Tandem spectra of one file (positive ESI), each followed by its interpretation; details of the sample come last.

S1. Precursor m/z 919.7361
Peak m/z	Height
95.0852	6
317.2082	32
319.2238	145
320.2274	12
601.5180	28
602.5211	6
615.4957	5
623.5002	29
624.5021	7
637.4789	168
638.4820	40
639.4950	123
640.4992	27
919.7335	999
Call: Ion formula probably C57H100NaO7+. Observed at 25.7 min.
Peaks: 317.2082: C18H30NaO3+ | 319.2238: C18H32NaO3+ | 601.5180: C39H69O4+ | 919.7335: precursor

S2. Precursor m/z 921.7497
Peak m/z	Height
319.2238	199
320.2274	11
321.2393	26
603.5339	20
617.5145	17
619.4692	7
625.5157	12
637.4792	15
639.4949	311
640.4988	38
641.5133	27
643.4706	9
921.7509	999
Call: Ion formula probably C57H102NaO7+. Observed at 26.0 min.
Peaks: 319.2238: C18H32NaO3+ | 321.2393: C18H34NaO3+ | 603.5339: C39H71O4+ | 617.5145: C39H69O5+ | 637.4792: C39H66NaO5+ | 641.5133: C41H69O5+ | 921.7509: precursor

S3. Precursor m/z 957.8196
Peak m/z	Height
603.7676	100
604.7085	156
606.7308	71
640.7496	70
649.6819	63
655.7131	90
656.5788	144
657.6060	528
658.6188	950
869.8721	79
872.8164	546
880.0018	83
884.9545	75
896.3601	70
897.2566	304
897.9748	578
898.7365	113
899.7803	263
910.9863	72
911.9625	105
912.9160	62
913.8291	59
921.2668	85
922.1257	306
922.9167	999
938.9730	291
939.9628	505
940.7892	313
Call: Composition C59H109N2O7+; not identified further. This ion alone may not settle the call. Observed at 26.2 min.

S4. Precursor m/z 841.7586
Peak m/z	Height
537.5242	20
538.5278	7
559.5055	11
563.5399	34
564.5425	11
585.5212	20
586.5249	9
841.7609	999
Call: C53H102NaO5+; most likely C53H102O5 as [M+Na]+. No structure assigned. Likely class: Glycerolipids. Estimated probability 0.85. Observed at 29.2 min.
Peaks: 537.5242: C35H69O3+ | 563.5399: C37H71O3+ | 585.5212: C37H70NaO3+ | 841.7609: precursor

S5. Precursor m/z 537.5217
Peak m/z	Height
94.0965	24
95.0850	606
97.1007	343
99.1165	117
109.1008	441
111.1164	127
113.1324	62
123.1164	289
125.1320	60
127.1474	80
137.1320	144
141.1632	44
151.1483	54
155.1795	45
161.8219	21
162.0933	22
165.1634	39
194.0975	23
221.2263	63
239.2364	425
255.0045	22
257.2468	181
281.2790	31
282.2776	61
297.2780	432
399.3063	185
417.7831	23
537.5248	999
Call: Tentative formulas, best first: C35H69O3+ (91% of fragment height). Top candidate: [M+H]+ of C35H68O3. Under C35H69O3+: main product ions: 297.2780 C19H37O2+, 257.2468 C16H33O2+, 239.2364 C16H31O+, 221.2263 C16H29+, 165.1634 C12H21+, 155.1795 C11H23+, 151.1483 C11H19+, 141.1632 C10H21+, 137.1320 C10H17+, 127.1474 C9H19+, 125.1320 C9H17+, 123.1164 C9H15+, 113.1324 C8H17+, 111.1164 C8H15+, 109.1008 C8H13+, 99.1165 C7H15+, 97.1007 C7H13+, 95.0850 C7H11+. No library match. Observed at 29.2 min.

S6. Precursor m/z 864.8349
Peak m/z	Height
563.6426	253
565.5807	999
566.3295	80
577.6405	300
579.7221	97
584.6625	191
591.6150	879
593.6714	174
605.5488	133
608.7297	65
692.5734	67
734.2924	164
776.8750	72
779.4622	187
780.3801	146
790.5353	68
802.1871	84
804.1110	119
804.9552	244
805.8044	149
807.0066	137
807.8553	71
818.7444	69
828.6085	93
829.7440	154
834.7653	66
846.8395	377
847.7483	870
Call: Ion formula probably C55H110NO5+. Observed at 30.1 min.

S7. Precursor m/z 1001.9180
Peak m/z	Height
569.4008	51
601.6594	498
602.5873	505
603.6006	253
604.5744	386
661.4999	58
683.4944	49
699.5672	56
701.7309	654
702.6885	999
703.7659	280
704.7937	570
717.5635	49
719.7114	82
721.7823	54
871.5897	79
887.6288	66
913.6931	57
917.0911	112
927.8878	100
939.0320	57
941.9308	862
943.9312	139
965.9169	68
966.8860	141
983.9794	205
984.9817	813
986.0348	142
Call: Ion formula probably C63H121N2O6+. This ion alone may not settle the call. Observed at 30.4 min.

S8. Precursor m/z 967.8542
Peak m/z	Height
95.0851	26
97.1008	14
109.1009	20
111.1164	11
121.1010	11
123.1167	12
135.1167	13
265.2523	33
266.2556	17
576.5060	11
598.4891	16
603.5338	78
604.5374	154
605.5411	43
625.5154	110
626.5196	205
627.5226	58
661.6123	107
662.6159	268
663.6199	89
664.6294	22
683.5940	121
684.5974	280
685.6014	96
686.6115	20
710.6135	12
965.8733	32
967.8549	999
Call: Ion formula probably C61H114NaO6+. Likely class: Glycerolipids. What was isolated is the M+2 isotope of that ion. Estimated probability 0.88. Observed at 30.4 min.

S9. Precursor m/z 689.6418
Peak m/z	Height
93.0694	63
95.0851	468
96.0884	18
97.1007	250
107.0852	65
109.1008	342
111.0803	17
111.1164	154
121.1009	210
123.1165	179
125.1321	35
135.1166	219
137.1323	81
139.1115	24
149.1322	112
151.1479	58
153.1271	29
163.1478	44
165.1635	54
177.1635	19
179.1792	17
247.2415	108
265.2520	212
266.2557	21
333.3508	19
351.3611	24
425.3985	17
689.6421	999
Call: Ion formula probably C45H85O4+. Observed at 31.3 min.
Peaks: 93.0694: C7H9+ | 95.0851: C7H11+ | 97.1007: C7H13+ | 107.0852: C8H11+ | 109.1008: C8H13+ | 111.1164: C8H15+ | 121.1009: C9H13+ | 123.1165: C9H15+ | 125.1321: C9H17+ | 135.1166: C10H15+ | 137.1323: C10H17+ | 139.1115: C9H15O+ | 149.1322: C11H17+ | 151.1479: C11H19+ | 153.1271: C10H17O+ | 163.1478: C12H19+ | 165.1635: C12H21+ | 177.1635: C13H21+ | 247.2415: C18H31+ | 265.2520: C18H33O+ | 333.3508: C24H45+ | 351.3611: C24H47O+ | 689.6421: precursor

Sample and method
Source: Homo sapiens
MS platform: LTQ Velos ETD
Material: blood plasma
Method: LC-MS/MS lipidomics positive mode
Clinical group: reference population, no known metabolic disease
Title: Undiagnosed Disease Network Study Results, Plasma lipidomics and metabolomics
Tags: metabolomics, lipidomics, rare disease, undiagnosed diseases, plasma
